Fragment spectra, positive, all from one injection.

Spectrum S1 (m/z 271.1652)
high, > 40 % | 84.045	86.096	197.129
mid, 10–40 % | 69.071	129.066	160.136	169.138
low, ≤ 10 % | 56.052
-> C13H23N2O4+; most likely C13H22N2O4 as [M+H]+. No structure assigned. Class: Carboxylic acids and derivatives. Retention 867 s.
Peaks: 197.129 C10H17N2O2+ (loss of C3H6O2) | 129.066 C5H9N2O2+ | 86.096 C5H12N+ | 84.045 C4H6NO+ | 69.071 C5H9+
Candidates for C13H22N2O4 [M+H]+, with the chance of each: CCOC(=O)C(NC(=O)C1CCC(=O)N1)C(C)CC (in silico) 0.21 | other 0.79

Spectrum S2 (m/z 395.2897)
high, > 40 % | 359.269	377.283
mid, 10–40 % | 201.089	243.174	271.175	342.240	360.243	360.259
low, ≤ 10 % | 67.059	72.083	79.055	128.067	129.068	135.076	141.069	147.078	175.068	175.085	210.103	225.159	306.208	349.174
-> Ion formula probably C22H39N2O4+. Retention 863 s.
Peaks: 377.283 C22H37N2O3+ (loss of H2O) | 359.269 C22H35N2O2+ (loss of 2 H2O) | 306.208 C18H28NO3+ (loss of C4H11NO) | 225.159 C12H21N2O2+ | 201.089 C8H13N2O4+ | 141.069 C11H9+ | 135.076 C4H11N2O3+ | 79.055 C6H7+

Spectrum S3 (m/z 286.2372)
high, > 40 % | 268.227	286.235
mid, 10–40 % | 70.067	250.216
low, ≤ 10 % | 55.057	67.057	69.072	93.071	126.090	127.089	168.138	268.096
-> Precursor loses H2O to 268.227, 2 H2O to 250.216. Formula candidates: C16H32NO3+ (50% of fragment height). The first would be C16H31NO3 as [M+H]+. Under C16H32NO3+: fragment formulas: 268.227 C16H30NO2+, 250.216 C16H28NO+, 168.138 C10H18NO+, 126.090 C7H12NO+, 93.071 C7H9+. Retention 868 s.

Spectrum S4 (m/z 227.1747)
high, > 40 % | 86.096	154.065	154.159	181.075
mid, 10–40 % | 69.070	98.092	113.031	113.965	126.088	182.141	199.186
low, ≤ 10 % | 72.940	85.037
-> Ion formula probably C12H23N2O2+. Retention 869 s.
Peaks: 154.159 C10H20N+ (loss of C2H3NO2) | 86.096 C5H12N+ | 69.070 C5H9+
Candidates for C12H22N2O2 [M+H]+, with the chance of each: Cyclo(L-leucyl-leucyl), CC(C)CC1NC(=O)C(CC(C)C)NC1=O 0.14 | cyclo(L-isoleucyl-isoleucyl), CCC(C)C1NC(=O)C(C(C)CC)NC1=O 0.10 | Cyclo-(Leu-Ile), CCC(C)C1N=C(O)C(CC(C)C)N=C1O 0.10 | other 0.66

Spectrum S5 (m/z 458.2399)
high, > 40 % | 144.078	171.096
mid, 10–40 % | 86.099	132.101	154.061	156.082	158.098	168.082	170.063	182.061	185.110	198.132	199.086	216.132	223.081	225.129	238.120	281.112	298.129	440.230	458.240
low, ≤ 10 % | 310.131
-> Precursor loses H2O to 440.230. Retention 870 s.

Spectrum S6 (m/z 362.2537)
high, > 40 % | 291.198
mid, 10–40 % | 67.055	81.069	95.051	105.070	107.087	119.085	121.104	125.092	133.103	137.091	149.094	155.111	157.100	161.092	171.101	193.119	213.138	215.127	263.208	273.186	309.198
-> Ion formula probably C18H36NO6+. Retention 867 s.

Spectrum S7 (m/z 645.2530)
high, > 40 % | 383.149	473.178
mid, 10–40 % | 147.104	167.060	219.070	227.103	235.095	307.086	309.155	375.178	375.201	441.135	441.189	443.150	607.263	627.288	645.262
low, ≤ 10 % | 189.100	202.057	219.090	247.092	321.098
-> Unassigned. Retention 864 s.

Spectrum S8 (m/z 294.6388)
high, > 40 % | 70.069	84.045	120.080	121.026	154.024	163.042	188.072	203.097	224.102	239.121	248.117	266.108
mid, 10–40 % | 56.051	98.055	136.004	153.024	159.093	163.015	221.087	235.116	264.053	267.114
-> By mass alone: 84.045 C4H6NO+, 56.051 C3H6N+. Retention 871 s.

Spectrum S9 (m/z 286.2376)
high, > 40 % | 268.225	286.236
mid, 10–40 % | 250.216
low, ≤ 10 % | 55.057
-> Composition C16H32NO3+; not identified further. This scan alone may not settle the call. Retention 867 s.

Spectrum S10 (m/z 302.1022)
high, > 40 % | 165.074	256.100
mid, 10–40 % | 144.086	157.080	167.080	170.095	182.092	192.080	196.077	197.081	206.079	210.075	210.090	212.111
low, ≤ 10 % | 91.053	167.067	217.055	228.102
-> Ion formula probably C16H16NO5+. This scan alone may not settle the call. Retention 875 s.

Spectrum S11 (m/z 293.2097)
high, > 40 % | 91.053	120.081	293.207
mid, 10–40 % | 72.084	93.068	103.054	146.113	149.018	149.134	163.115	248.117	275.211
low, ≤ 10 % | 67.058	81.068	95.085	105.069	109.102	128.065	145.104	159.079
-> By mass alone: 109.102 C8H13+, 103.054 C8H7+. Retention 872 s.

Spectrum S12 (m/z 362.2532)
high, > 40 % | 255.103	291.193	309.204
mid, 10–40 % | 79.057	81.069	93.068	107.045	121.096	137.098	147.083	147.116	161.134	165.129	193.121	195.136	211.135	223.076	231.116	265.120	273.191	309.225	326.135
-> Ion formula probably C18H36NO6+. This spectrum alone may not be enough to confirm it. Retention 873 s.

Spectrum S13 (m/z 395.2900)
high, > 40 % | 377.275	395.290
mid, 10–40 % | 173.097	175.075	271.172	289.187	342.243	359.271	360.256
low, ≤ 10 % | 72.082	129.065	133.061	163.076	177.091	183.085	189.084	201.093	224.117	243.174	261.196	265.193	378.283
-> Ion formula probably C22H39N2O4+. This scan alone may not settle the call. Retention 868 s.
Peaks: 395.290 C22H39N2O4+ (precursor) | 360.256 C22H34NO3+ (loss of H2O + NH3) | 359.271 C22H35N2O2+ (loss of 2 H2O) | 342.243 C22H32NO2+ (loss of 2 H2O + NH3) | 265.193 C15H25N2O2+ | 261.196 C16H25N2O+ | 224.117 C11H16N2O3+• | 177.091 C11H13O2+ | 175.075 C11H11O2+ | 173.097 C12H13O+ | 163.076 C10H11O2+ | 133.061 C4H9N2O3+ | 129.065 C5H9N2O2+ | 72.082 C4H10N+

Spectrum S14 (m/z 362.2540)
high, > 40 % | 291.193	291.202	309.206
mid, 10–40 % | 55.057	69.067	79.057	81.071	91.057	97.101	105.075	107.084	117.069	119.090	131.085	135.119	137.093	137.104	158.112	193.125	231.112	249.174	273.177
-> By mass alone: 97.101 C7H13+, 81.071 C6H9+. Retention 869 s.

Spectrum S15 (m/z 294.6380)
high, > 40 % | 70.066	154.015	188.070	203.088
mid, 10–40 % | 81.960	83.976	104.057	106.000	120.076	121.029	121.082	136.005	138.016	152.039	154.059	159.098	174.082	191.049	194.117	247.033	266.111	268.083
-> By mass alone: 70.066 C4H8N+. Retention 870 s.

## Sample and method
Source given for the study: vinegar
Mass spectrometer: Agilent 5977B,  TripleTOF5600
Material: commercial vinegar
Title: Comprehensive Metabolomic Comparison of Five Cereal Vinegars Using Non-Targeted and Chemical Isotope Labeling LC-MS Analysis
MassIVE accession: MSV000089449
